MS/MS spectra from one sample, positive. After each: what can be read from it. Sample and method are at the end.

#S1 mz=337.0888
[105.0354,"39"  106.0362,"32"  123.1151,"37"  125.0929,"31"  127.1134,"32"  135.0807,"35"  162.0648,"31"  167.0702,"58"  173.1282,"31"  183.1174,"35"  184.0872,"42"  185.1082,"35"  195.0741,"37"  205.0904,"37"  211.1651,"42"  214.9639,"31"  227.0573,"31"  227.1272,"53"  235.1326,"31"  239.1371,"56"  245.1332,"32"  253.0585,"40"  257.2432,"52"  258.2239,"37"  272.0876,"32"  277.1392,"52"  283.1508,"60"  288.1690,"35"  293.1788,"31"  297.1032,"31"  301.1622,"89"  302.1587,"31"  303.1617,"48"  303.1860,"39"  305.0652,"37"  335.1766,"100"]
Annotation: Tentative composition C16H17O8+. This ion alone may not settle the call. tR 180 s.

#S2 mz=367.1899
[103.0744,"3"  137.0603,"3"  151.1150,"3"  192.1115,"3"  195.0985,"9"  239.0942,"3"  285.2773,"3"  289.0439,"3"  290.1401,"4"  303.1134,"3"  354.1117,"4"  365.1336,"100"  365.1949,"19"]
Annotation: Tentative composition C21H28NaO4+. This ion alone may not settle the call. Much of the strong signal is not assigned to this ion. tR 196 s.

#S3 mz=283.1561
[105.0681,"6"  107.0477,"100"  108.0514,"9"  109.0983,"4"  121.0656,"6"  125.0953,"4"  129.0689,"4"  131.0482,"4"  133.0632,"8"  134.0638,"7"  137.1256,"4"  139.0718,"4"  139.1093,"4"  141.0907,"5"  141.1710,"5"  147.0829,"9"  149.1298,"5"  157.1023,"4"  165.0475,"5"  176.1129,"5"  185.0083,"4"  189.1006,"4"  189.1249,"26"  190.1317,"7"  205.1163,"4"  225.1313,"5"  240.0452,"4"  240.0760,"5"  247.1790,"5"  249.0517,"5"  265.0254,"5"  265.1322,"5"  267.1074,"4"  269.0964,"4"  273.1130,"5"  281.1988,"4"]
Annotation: Tentative composition C15H23O5+. Estimated probability 0.61. tR 258 s.
Fragment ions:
  189.1249 C13H17O+ loss of C2H6O4
  149.1298 C11H17+
  141.0907 C8H13O2+
  139.1093 C9H15O+
  133.0632 C9H9O+
  131.0482 C9H7O+
  129.0689 C10H9+
  121.0656 C8H9O+
  107.0477 C7H7O+
  105.0681 C8H9+

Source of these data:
Organism or sample type: Homo sapiens
Acquired on: maXis
Study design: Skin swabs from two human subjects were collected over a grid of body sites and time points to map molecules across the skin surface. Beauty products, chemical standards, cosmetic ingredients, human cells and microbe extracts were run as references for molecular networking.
Sample: material: skin swab
Dataset: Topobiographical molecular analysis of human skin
